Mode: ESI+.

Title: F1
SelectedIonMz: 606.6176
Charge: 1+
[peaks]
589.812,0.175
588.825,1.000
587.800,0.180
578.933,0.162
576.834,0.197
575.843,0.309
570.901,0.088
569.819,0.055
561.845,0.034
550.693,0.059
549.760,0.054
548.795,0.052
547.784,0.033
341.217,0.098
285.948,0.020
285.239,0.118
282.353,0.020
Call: Ion formula probably C40H80NO2+. A better scan would help confirm this. It comes off at 66.4 min.

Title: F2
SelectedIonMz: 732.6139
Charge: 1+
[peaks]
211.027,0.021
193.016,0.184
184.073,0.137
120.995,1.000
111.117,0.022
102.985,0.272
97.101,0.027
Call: Ion formula probably C42H86NO6S+. Confidence 0.68. It comes off at 66.1 min.
Possible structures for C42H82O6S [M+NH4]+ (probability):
  octadecyl 3-(3-octadecoxy-3-oxopropyl)sulfonylpropanoate, CCCCCCCCCCCCCCCCCCOC(=O)CCS(=O)(=O)CCC(=O)OCCCCCCCCCCCCCCCCCC, p=0.24
  none of these, p=0.76
Annotated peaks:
  102.985 C3H3O2S+
  120.995 C3H5O3S+
  184.073 C9H12O4+•
  193.016 C6H9O5S+

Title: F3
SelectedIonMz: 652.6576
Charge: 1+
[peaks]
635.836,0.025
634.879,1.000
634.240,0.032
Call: The ion is C42H86NO3+. A better scan would help confirm this. Much of the strong signal is not assigned to this ion. It comes off at 66.7 min.

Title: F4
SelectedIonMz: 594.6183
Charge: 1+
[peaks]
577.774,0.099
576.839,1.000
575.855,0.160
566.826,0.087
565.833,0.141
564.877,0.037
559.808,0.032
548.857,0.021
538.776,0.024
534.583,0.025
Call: The ion is C39H80NO2+. A better scan would help confirm this. It comes off at 66.6 min.

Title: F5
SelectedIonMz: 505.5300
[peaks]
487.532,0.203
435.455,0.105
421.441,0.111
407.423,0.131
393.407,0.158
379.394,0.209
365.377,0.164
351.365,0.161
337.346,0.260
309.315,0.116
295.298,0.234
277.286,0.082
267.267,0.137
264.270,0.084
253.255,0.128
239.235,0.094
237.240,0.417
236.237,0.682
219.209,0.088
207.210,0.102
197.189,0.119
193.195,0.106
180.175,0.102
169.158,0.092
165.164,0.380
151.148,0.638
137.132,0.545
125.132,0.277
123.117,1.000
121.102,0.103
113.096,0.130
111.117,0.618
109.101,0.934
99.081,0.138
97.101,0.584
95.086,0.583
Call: C35H69O+; most likely C35H68O as [M+H]+. No structure assigned. Confidence 0.87. It comes off at 66.2 min.
Possible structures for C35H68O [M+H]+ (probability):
  pentatriacont-26-en-2-one, CCCCCCCCC=CCCCCCCCCCCCCCCCCCCCCCCCC(C)=O, p=0.07
  pentatriacont-9-en-18-one, CCCCCCCCC=CCCCCCCCC(=O)CCCCCCCCCCCCCCCCC, p=0.06
  none of these, p=0.87
Annotated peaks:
  95.086 C7H11+
  97.101 C7H13+
  99.081 C6H11O+
  109.101 C8H13+
  111.117 C8H15+
  113.096 C7H13O+
  123.117 C9H15+
  125.132 C9H17+
  137.132 C10H17+
  151.148 C11H19+
  165.164 C12H21+
  169.158 C11H21O+
  193.195 C14H25+
  197.189 C13H25O+
  207.210 C15H27+
  219.209 C16H27+
  239.235 C16H31O+
  267.267 C18H35O+
  295.298 C20H39O+
  309.315 C21H41O+ loss of C14H28
  337.346 C23H45O+ loss of C12H24
  365.377 C25H49O+ loss of C10H20
  379.394 C26H51O+ loss of C9H18
  393.407 C27H53O+ loss of C8H16
  407.423 C28H55O+ loss of C7H14
  421.441 C29H57O+ loss of C6H12
  435.455 C30H59O+ loss of C5H10

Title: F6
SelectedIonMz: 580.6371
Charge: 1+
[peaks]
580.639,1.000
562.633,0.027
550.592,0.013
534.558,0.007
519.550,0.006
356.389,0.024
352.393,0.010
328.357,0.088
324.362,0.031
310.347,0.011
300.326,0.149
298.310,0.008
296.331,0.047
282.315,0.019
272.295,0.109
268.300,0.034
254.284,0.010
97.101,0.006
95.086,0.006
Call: C39H82NO+; most likely C39H81NO as [M+H]+. No structure assigned. Confidence 0.72. It comes off at 66.7 min.
Annotated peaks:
  254.284 C17H36N+
  268.300 C18H38N+
  272.295 C17H38NO+
  282.315 C19H40N+
  296.331 C20H42N+
  298.310 C19H40NO+
  300.326 C19H42NO+
  310.347 C21H44N+
  324.362 C22H46N+
  328.357 C21H46NO+
  352.393 C24H50N+
  356.389 C23H50NO+
  550.592 C37H76NO+ loss of C2H6
  580.639 precursor

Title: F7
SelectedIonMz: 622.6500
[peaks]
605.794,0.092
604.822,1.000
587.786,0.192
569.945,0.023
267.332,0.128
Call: Ion formula probably C41H84NO2+. A better scan would help confirm this. It comes off at 66.8 min.

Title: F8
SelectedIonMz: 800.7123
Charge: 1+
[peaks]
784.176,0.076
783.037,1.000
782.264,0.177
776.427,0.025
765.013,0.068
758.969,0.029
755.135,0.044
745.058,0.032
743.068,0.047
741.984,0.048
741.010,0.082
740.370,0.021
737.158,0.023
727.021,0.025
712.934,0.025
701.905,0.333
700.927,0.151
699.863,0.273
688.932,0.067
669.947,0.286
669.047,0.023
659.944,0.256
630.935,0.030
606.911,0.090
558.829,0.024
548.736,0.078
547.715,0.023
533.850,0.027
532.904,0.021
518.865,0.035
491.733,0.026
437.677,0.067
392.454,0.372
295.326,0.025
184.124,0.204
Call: Ion formula probably C51H94NO5+. A better scan would help confirm this. Much of the strong signal is not assigned to this ion. It comes off at 66.2 min.

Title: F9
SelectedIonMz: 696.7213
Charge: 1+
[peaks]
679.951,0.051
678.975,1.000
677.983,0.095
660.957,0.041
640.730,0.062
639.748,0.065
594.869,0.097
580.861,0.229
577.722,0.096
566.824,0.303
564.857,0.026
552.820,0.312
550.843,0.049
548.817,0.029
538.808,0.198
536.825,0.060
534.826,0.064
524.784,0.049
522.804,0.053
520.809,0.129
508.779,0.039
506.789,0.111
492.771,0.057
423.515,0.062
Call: Likely inorganic or metal-containing ion. A better scan would help confirm this. Confidence 0.78. It comes off at 66.1 min.

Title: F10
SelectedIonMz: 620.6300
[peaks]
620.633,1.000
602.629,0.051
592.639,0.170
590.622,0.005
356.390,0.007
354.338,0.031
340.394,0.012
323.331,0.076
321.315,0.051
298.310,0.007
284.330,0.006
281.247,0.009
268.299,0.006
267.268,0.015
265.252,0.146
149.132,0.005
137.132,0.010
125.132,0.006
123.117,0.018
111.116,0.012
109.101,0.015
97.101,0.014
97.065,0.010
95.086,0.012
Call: Likely inorganic or metal-containing ion. A better scan would help confirm this. Confidence 0.72. It comes off at 66.4 min.

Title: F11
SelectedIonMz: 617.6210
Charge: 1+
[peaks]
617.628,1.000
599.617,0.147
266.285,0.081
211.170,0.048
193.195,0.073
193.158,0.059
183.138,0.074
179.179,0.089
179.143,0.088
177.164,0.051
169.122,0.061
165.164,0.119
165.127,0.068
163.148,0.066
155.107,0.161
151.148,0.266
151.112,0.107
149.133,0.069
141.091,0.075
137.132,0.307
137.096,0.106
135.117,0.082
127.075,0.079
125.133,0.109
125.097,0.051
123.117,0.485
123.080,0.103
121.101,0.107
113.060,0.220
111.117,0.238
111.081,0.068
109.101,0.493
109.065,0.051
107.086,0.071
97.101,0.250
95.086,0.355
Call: Formula candidates: C42H81O2+ (score 0.66, explains 92%). Under C42H81O2+: fragments: 211.170 C13H23O2+, 193.195 C14H25+, 193.158 C13H21O+, 183.138 C11H19O2+, 179.179 C13H23+, 179.143 C12H19O+, 177.164 C13H21+, 169.122 C10H17O2+, 165.164 C12H21+, 165.127 C11H17O+, 163.148 C12H19+, 155.107 C9H15O2+, 151.148 C11H19+, 151.112 C10H15O+, 149.133 C11H17+, 141.091 C8H13O2+, 137.132 C10H17+, 137.096 C9H13O+, 135.117 C10H15+, 127.075 C7H11O2+, 125.133 C9H17+, 125.097 C8H13O+, 123.117 C9H15+, 123.080 C8H11O+, 121.101 C9H13+, 113.060 C6H9O2+, 111.117 C8H15+, 111.081 C7H11O+, 109.101 C8H13+, 109.065 C7H9O+, 107.086 C8H11+, 97.101 C7H13+, 95.086 C7H11+. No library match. It comes off at 66.4 min.

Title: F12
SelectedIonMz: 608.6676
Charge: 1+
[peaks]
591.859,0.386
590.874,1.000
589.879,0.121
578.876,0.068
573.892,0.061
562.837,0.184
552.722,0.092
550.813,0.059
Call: Ion formula probably C41H86NO+. A better scan would help confirm this. It comes off at 66.7 min.

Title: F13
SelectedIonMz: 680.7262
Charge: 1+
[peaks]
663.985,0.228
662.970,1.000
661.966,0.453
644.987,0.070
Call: Likely inorganic or metal-containing ion. Confidence 0.80. It comes off at 66.3 min.

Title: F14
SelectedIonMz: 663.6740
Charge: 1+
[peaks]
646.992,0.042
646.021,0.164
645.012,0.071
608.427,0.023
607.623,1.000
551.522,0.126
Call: Likely inorganic or metal-containing ion. Confidence 0.80. It comes off at 66.6 min.

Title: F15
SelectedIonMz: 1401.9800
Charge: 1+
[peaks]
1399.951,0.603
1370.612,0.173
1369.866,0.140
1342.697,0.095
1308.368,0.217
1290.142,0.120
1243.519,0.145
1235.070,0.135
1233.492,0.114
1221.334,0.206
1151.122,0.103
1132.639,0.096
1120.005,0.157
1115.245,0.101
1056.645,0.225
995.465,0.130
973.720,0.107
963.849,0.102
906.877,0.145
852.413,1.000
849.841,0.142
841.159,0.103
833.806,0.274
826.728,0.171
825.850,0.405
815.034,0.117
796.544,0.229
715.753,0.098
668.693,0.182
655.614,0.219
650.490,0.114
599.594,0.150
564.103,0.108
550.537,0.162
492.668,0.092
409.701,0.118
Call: Ion formula probably C77H143O17P2+. Another ion of the same compound would help confirm this. Much of the strong signal is not assigned to this ion. It comes off at 66.3 min.

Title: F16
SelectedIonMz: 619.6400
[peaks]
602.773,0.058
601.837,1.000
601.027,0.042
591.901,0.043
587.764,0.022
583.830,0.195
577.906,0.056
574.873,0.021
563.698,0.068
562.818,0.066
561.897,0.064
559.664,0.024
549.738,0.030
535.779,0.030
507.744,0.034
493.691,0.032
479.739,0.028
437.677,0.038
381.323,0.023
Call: The ion is C42H83O2+. A better scan would help confirm this. It comes off at 66.6 min.

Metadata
Organism or sample type: Homo sapiens
Acquired on: LTQ Orbitrap Velos
Time: 36 h
Material: primary human airway epithelial cells
Method: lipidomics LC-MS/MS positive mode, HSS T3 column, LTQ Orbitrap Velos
Treatment: icMERS-CoV infection
Data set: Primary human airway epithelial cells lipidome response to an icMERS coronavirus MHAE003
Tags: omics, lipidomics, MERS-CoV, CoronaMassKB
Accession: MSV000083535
